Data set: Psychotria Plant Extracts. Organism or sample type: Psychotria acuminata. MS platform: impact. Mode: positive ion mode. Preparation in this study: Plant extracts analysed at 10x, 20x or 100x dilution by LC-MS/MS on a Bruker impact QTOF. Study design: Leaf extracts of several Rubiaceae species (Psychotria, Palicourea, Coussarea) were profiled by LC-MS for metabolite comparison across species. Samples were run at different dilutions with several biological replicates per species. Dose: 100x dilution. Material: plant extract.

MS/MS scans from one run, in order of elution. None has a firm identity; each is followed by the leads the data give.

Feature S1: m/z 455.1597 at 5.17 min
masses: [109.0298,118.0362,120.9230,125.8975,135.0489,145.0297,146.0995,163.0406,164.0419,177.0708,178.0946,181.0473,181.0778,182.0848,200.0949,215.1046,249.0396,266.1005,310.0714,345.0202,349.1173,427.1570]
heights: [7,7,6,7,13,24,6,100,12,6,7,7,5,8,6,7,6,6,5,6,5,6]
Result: Best ion formula, uncertain: C21H27O11+. This scan alone may not settle the call.

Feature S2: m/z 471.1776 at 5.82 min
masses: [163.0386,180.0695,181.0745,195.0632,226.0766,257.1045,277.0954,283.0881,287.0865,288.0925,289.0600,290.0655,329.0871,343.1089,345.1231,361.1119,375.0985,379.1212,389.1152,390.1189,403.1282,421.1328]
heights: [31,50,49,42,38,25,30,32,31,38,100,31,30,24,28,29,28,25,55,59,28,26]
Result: Reads as metal adduct ion. Confidence 0.59.

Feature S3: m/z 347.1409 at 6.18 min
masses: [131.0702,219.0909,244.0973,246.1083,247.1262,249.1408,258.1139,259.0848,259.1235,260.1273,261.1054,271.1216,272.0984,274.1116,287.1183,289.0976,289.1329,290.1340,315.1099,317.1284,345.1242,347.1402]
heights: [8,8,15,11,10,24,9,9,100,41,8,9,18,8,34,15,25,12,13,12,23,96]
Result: Ion C21H19N2O3+, likely [M+H]+ of C21H18N2O3; structure open. Confidence 0.80.
Peak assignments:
347.1402: precursor
317.1284: C20H17N2O2+ (loss of CH2O)
289.1329: C19H17N2O+ (loss of C2H2O2)
289.0976: C18H13N2O2+ (loss of C3H6O)
287.1183: C19H15N2O+ (loss of C2H4O2)
259.1235: C18H15N2+ (loss of C3H4O3)
244.0973: C14H14NO3+
219.0909: C15H11N2+
131.0702: C6H11O3+

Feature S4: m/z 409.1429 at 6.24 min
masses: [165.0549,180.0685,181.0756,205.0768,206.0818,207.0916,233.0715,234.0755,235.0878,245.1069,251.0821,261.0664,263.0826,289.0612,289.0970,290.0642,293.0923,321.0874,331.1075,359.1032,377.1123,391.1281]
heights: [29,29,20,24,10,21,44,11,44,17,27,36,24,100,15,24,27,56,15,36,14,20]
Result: Best ion formula, uncertain: C22H21N2O6+. Confidence 0.50.
Ranked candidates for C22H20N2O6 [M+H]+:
CCC(=O)Oc1ccc(-c2nn(-c3ccccc3)c(C(=O)OC)c2C(=O)OC)cc1: 0.20
other: 0.80
Peak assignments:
391.1281: C22H19N2O5+ (loss of H2O)
377.1123: C21H17N2O5+ (loss of CH4O)
359.1032: C21H15N2O4+ (loss of CH6O2)
331.1075: C20H15N2O3+ (loss of C2H6O3)
321.0874: C18H13N2O4+ (loss of C4H8O2)
293.0923: C17H13N2O3+
289.0970: C18H13N2O2+
289.0612: C17H9N2O3+
261.0664: C16H9N2O2+
251.0821: C15H11N2O2+
245.1069: C17H13N2+
233.0715: C15H9N2O+
207.0916: C14H11N2+
205.0768: C14H9N2+
181.0756: C12H9N2+
180.0685: C12H8N2+•
165.0549: C9H9O3+

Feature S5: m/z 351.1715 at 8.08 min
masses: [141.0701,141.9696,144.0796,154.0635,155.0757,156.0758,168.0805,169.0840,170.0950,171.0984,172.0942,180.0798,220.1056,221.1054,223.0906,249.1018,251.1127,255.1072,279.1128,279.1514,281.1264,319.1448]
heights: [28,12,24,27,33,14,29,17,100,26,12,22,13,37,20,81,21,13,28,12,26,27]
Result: Best ion formula, uncertain: C21H23N2O3+.

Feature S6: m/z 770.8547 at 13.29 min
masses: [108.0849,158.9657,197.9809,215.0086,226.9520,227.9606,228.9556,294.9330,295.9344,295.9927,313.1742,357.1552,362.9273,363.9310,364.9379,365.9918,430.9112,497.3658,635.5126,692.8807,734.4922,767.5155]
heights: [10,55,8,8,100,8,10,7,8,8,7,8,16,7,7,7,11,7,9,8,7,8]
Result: Reads as salt cluster ion (C11H7O18F6Na10+). This scan alone may not settle the call. Confidence 0.88.

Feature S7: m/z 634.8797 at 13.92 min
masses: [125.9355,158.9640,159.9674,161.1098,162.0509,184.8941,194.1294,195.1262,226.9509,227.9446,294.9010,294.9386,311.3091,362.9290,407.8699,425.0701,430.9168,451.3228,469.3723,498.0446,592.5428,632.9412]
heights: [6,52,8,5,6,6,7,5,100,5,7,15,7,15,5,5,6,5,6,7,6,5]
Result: Reads as inorganic or metal-containing ion. Confidence 0.80.
